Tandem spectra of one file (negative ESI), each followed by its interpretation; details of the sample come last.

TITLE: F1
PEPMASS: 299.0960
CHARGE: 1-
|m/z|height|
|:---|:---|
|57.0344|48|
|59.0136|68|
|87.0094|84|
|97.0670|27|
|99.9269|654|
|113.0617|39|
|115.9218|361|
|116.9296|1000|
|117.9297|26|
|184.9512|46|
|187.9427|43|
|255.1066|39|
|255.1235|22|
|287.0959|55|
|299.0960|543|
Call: Small ions: 87.0094 C3H3O3-, 59.0136 C2H3O2-. No confident formula. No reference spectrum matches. The spectrum may be mixed. Observed at 247 s. Energy setting: 30.

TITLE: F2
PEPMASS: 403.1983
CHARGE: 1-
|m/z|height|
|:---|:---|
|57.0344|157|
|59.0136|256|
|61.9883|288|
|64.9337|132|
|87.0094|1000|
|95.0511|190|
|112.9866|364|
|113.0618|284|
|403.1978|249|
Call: Ion formula probably C19H31O9-. This spectrum alone may not be enough to confirm it. Observed at 298 s. Energy setting: 30.
Peak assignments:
403.1978 C19H31O9- (precursor)
113.0618 C6H9O2-
95.0511 C6H7O-
87.0094 C3H3O3-
59.0136 C2H3O2-
57.0344 C3H5O-

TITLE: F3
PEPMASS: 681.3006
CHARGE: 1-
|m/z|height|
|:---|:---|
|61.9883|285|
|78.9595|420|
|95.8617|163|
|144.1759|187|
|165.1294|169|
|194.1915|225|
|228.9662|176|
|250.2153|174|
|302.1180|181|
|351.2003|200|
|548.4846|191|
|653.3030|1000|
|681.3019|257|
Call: Small ions: 165.1294 C11H17O-, 144.1759 C9H22N-. No confident formula. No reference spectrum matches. Observed at 258 s. Energy setting: 30.

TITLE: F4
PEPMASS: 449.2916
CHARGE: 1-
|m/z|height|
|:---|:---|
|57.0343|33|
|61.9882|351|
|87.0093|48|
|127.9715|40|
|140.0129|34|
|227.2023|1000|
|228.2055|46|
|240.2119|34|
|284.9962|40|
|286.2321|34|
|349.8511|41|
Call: Ion formula probably C26H41O6-. This scan alone may not settle the call. Observed at 305 s. Energy setting: 30.
Peak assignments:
227.2023 C14H27O2-
87.0093 C3H3O3-

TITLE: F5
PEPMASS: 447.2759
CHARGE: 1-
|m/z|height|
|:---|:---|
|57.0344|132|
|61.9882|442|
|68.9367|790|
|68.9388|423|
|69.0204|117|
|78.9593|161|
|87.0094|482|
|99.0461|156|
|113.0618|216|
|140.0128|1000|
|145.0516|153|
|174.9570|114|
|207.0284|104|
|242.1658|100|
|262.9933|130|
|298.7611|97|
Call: Ion formula probably C26H39O6-. Observed at 266 s. Energy setting: 30.

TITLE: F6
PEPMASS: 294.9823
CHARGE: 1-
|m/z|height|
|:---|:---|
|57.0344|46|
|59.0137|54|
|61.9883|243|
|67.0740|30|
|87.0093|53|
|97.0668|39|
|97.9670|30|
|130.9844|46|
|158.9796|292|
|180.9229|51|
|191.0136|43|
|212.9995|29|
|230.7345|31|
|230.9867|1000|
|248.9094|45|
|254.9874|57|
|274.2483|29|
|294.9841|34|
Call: Reads as inorganic or metal-containing ion. Observed at 253 s. Energy setting: 30.

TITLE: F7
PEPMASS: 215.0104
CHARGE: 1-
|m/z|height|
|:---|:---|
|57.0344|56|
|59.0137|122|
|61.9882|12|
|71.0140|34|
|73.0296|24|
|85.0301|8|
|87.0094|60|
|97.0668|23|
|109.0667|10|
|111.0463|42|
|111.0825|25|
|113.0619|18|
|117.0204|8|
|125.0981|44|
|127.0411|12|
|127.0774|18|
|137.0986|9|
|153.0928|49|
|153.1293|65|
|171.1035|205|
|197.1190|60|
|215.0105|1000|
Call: Small ions: 87.0094 C3H3O3-, 73.0296 C3H5O2-, 71.0140 C3H3O2-, 59.0137 C2H3O2-, 57.0344 C3H5O-. No confident formula. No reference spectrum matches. The spectrum may be mixed. Observed at 266 s. Energy setting: 30.

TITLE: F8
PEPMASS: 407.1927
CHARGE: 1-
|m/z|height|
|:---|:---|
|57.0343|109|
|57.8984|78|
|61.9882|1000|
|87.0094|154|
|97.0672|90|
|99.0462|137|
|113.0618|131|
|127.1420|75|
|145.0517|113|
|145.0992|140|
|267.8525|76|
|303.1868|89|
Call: Small ions: 87.0094 C3H3O3-, 57.0343 C3H5O-. No confident formula. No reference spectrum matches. Observed at 237 s. Energy setting: 30.

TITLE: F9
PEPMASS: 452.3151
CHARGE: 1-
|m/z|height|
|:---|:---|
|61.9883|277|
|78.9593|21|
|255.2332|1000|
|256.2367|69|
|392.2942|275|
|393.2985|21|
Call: Ranked ion formulas (unconfirmed): C22H47NO6P-, score 0.92. Assuming C22H47NO6P-: fragment formulas: 392.2942 C20H43NO4P-, 255.2332 C16H31O2-. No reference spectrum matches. The spectrum may be mixed. Observed at 276 s. Energy setting: 30.

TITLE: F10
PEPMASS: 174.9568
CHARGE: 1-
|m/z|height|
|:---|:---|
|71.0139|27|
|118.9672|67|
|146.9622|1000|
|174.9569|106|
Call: Reads as inorganic or metal-containing ion. Observed at 297 s. Energy setting: 30.

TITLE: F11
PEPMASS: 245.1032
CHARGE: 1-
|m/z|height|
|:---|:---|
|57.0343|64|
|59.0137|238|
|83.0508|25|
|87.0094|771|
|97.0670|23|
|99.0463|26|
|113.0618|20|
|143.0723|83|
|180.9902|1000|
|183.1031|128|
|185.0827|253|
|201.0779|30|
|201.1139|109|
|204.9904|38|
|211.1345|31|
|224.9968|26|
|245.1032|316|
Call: Composition C11H17O6-; not identified further. The spectrum may be mixed. Observed at 241 s. Energy setting: 30.
Peak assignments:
245.1032 C11H17O6- (precursor)
201.1139 C10H17O4- loss of CO2
185.0827 C9H13O4- loss of C2H4O2
183.1031 C10H15O3- loss of CH2O3
143.0723 C7H11O3-
87.0094 C3H3O3-
59.0137 C2H3O2-
57.0343 C3H5O-

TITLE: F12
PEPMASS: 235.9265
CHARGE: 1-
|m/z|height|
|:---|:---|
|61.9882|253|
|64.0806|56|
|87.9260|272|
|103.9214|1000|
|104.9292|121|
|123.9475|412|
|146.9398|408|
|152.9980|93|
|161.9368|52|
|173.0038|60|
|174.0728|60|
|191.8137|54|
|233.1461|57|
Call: Reads as inorganic or metal-containing ion. Observed at 253 s. Energy setting: 30.

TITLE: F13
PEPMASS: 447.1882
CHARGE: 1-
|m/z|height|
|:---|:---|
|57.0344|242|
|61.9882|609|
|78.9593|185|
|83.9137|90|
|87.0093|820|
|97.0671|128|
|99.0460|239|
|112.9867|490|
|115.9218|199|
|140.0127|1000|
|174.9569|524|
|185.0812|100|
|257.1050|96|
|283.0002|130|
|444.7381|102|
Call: Small ions: 99.0460 C5H7O2-, 87.0093 C3H3O3-, 57.0344 C3H5O-. No confident formula. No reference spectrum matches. The spectrum may be mixed. Observed at 258 s. Energy setting: 30.

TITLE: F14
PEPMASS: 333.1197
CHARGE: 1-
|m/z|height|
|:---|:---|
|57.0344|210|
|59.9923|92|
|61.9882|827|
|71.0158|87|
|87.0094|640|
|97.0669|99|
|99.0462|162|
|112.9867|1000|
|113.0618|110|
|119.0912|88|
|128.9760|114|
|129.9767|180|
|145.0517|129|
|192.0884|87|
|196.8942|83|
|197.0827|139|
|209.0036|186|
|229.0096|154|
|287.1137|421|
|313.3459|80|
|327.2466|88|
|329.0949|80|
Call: Ion formula probably C14H21O9-. This ion alone may not settle the call. The spectrum may be mixed. Observed at 276 s. Energy setting: 30.

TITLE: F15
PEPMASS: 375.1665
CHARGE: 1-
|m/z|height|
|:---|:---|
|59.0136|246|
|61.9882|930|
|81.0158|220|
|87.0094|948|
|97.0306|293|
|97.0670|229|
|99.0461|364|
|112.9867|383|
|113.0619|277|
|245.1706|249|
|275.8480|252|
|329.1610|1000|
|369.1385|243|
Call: Ion formula probably C17H27O9-. This spectrum alone may not be enough to confirm it. Observed at 309 s. Energy setting: 30.
Peak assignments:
329.1610 C16H25O7- loss of CH2O2
113.0619 C6H9O2-
99.0461 C5H7O2-
87.0094 C3H3O3-
59.0136 C2H3O2-

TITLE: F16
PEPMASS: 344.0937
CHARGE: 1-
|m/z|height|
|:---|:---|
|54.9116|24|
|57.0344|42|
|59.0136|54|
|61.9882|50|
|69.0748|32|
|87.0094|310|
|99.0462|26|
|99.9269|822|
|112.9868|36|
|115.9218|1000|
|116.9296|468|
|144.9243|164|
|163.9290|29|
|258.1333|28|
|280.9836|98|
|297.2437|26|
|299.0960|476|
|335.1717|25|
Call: Small ions: 87.0094 C3H3O3-, 59.0136 C2H3O2-. No confident formula. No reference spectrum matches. Observed at 246 s. Energy setting: 30.

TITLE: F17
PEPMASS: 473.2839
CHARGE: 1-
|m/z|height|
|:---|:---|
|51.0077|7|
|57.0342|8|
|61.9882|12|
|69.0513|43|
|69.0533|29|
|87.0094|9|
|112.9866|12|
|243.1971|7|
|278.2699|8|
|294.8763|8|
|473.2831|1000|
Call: Small ions: 87.0094 C3H3O3-, 57.0342 C3H5O-. No confident formula. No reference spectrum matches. Observed at 247 s. Energy setting: 30.

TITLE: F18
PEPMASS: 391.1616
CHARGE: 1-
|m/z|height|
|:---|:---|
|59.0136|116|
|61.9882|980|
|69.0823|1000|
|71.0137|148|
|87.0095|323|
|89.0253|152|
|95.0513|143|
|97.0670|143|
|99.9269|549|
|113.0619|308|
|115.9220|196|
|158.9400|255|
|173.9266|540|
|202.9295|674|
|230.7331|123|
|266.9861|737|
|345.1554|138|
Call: Losses from the precursor: CH2O2 to 345.1554. Small ions: 89.0253 C3H5O3-, 87.0095 C3H3O3-, 71.0137 C3H3O2-, 59.0136 C2H3O2-. Often a marker: 89.0253 (lactate); isomers are possible. No confident formula. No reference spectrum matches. Observed at 283 s. Energy setting: 30.

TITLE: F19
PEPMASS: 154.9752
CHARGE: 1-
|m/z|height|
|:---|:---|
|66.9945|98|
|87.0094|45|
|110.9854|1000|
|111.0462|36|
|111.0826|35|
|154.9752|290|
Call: Losses from the precursor: CO2 to 110.9854. Ranked ion formulas (unconfirmed): C3H4ClO5-, score 0.16. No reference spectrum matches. Observed at 220 s. Energy setting: 30.

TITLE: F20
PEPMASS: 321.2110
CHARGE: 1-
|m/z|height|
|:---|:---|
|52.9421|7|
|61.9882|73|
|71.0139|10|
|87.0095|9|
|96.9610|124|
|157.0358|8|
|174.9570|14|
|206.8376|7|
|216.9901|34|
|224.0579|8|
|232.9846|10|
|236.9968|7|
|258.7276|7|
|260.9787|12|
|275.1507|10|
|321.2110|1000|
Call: Ion formula probably C16H33O4S-. This spectrum alone may not be enough to confirm it. Observed at 309 s. Energy setting: 30.
Peak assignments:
321.2110 C16H33O4S- (precursor)
96.9610 HO4S-
87.0095 C3H3O3-
71.0139 C3H3O2-

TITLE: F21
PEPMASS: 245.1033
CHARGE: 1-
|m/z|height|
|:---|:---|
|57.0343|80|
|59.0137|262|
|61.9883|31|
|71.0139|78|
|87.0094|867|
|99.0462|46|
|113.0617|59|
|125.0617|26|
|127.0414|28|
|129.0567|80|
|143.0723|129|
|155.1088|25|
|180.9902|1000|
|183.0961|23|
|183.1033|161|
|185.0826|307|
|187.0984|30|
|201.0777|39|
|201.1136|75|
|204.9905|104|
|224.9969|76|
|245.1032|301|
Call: Composition C11H17O6-; not identified further. The spectrum may be mixed. Observed at 276 s. Energy setting: 30.
Peak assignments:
245.1032 C11H17O6- (precursor)
201.1136 C10H17O4- loss of CO2
185.0826 C9H13O4- loss of C2H4O2
183.1033 C10H15O3- loss of CH2O3
143.0723 C7H11O3-
129.0567 C6H9O3-
113.0617 C6H9O2-
99.0462 C5H7O2-
87.0094 C3H3O3-
71.0139 C3H3O2-
59.0137 C2H3O2-
57.0343 C3H5O-

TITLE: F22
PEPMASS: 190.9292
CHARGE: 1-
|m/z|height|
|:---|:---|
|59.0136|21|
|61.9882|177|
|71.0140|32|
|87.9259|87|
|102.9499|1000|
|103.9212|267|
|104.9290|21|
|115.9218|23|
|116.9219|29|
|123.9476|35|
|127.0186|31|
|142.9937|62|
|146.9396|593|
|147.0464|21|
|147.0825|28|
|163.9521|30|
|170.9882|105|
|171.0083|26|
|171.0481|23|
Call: Reads as inorganic or metal-containing ion. Observed at 275 s. Energy setting: 30.

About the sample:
Organism or sample type: Homo sapiens
Mass spectrometer: Thermo Q Exactive Orbitrap
Study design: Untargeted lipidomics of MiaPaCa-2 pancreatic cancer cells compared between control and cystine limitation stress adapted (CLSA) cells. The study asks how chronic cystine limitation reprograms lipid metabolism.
Run details: material: pancreatic cancer cells; strain: MiaPaCa-2; extract: methanol/MTBE/water lipid extraction (upper MTBE phase); chromatography: Reversed phase; Cadenza CD-C18 HPLC column (3.0 μm) 2.0 mm i.d. x 150 mm length (Imtakt, CD025)
Project: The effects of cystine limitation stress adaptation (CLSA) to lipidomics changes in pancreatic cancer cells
